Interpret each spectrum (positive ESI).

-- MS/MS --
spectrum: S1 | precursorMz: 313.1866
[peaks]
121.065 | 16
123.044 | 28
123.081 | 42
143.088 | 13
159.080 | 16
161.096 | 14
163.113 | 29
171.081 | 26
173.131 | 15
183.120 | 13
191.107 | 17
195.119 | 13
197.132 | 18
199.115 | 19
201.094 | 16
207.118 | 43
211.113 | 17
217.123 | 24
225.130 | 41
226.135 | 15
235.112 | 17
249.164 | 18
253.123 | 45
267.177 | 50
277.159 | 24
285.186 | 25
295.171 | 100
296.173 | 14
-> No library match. Tentative formulas, best first: C17H29O3S+, score 0.21. It comes off at 627 s.

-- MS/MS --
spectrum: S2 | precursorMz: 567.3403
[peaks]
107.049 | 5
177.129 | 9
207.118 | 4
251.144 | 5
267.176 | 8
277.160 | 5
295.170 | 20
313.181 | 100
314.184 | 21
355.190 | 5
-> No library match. Tentative formulas, best first: C31H52O7P+, score 0.11. It comes off at 627 s.

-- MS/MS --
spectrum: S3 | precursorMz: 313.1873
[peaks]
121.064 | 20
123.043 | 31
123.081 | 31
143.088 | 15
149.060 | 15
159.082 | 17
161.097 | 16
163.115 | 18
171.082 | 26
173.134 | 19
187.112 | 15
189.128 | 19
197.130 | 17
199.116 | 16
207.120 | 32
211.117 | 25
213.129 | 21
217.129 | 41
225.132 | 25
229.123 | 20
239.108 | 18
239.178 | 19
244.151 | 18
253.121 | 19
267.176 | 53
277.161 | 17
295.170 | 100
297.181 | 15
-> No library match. No confident formula. It comes off at 636 s.

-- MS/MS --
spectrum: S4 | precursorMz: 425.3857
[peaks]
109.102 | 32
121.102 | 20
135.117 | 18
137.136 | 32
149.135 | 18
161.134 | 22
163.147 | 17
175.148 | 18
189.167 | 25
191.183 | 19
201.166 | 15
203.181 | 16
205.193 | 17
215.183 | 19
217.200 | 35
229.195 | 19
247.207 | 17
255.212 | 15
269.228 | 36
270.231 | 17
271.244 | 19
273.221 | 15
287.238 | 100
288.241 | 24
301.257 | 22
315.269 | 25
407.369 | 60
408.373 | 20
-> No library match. No confident formula. By mass alone: 135.117 C10H15+, 121.102 C9H13+, 109.102 C8H13+. It comes off at 637 s.

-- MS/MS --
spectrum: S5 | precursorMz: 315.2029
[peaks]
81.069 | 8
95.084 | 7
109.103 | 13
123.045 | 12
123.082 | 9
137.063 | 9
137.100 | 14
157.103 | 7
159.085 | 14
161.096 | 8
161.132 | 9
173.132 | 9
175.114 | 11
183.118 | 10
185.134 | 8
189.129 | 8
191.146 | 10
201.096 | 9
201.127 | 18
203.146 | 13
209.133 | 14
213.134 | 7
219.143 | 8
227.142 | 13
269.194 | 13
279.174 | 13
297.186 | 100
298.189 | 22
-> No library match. No confident formula. By mass alone: 109.103 C8H13+. It comes off at 643 s.

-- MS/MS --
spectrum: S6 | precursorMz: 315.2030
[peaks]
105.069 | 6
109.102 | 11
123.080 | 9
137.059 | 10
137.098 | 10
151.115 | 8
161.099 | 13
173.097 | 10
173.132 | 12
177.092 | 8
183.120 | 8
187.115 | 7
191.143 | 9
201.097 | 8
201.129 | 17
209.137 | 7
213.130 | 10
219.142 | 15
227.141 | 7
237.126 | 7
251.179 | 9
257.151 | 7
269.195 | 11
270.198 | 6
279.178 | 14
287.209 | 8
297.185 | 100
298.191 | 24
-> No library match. No confident formula. Mass differences fit CH2O2 to 269.195. By mass alone: 109.102 C8H13+. It comes off at 643 s.

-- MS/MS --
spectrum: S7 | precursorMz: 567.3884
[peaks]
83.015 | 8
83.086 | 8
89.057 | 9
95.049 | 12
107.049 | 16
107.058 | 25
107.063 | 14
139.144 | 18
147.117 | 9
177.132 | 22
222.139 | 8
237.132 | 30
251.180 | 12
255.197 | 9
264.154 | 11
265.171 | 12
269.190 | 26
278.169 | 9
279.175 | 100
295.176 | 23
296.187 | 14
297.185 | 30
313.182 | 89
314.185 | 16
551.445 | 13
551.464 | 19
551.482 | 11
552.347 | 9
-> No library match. No confident formula. By mass alone: 83.086 C6H11+. It comes off at 645 s.

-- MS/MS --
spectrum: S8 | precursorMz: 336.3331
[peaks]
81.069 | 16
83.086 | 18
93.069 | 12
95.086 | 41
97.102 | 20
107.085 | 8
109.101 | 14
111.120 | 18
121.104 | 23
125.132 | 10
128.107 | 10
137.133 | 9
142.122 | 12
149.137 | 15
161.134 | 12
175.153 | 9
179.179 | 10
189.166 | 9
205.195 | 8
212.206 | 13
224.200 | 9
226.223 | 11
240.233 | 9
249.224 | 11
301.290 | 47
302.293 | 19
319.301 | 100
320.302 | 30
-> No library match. No confident formula. By mass alone: 125.132 C9H17+, 97.102 C7H13+, 83.086 C6H11+. It comes off at 646 s.

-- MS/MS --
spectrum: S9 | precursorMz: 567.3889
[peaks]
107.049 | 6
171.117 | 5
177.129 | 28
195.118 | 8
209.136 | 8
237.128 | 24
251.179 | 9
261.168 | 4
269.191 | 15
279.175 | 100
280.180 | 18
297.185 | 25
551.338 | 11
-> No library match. Tentative formulas, best first: C32H55O8+, score 0.53. Under C32H55O8+: main product ions: 297.185 C20H25O2+, 279.175 C20H23O+, 269.191 C19H25O+, 261.168 C13H25O5+, 251.179 C19H23+, 237.128 C17H17O+, 209.136 C9H21O5+, 195.118 C15H15+, 177.129 C12H17O+, 171.117 C13H15+, 107.049 C7H7O+. It comes off at 652 s.

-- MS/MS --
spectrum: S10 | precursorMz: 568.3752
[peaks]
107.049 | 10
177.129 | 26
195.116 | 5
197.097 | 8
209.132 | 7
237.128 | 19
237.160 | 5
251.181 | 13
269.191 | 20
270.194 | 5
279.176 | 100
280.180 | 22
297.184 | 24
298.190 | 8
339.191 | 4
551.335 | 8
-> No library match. Tentative formulas, best first: C31H55NO6P+, score 0.33. It comes off at 654 s.

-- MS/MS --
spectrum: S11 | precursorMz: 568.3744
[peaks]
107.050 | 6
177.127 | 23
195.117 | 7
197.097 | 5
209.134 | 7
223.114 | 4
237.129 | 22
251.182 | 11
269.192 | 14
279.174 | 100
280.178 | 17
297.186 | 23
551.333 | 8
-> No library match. Tentative formulas, best first: C31H55NO6P+, score 0.31. It comes off at 656 s.

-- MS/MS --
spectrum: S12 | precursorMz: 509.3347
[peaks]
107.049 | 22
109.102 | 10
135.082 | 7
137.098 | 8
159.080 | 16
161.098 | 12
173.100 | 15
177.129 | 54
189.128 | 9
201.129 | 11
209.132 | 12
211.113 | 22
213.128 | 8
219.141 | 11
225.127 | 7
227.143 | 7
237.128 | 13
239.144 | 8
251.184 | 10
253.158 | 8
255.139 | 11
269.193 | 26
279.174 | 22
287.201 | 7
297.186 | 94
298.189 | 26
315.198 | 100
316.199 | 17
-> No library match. No confident formula. By mass alone: 137.098 C9H13O+, 109.102 C8H13+. It comes off at 660 s.

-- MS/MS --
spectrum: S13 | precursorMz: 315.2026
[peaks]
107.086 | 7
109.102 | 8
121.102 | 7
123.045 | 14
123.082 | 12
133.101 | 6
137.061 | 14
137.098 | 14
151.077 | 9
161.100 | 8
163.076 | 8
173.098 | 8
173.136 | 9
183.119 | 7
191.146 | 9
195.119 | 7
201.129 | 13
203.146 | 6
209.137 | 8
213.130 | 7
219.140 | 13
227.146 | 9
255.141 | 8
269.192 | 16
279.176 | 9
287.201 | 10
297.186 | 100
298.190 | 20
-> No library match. No confident formula. By mass alone: 137.098 C9H13O+, 121.102 C9H13+, 109.102 C8H13+, 107.086 C8H11+. It comes off at 661 s.

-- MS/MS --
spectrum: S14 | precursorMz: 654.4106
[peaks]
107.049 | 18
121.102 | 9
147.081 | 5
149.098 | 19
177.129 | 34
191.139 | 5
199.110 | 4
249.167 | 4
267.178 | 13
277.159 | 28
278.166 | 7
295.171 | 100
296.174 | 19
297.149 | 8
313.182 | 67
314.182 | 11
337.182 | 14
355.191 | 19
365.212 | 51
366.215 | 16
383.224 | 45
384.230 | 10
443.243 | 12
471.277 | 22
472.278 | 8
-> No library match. Tentative formulas, best first: C33H62NNaO8P+, score 0.16. By mass alone: 121.102 C9H13+. It comes off at 671 s.

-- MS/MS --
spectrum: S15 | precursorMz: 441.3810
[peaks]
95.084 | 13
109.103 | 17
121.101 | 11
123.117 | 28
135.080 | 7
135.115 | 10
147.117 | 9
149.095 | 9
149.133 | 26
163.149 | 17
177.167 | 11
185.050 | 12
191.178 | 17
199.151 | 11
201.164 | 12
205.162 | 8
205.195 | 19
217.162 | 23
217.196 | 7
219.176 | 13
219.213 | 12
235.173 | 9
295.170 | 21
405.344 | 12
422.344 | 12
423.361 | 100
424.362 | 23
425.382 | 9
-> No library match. No confident formula. By mass alone: 163.149 C12H19+, 149.133 C11H17+, 109.103 C8H13+. It comes off at 681 s.

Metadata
Source: Euphorbia amygdaloides
MS platform: Maxis II q-TOF
Preparation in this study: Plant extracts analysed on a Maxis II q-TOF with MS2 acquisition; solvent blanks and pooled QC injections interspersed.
Run details: material: stem
Dataset: Various plant parts
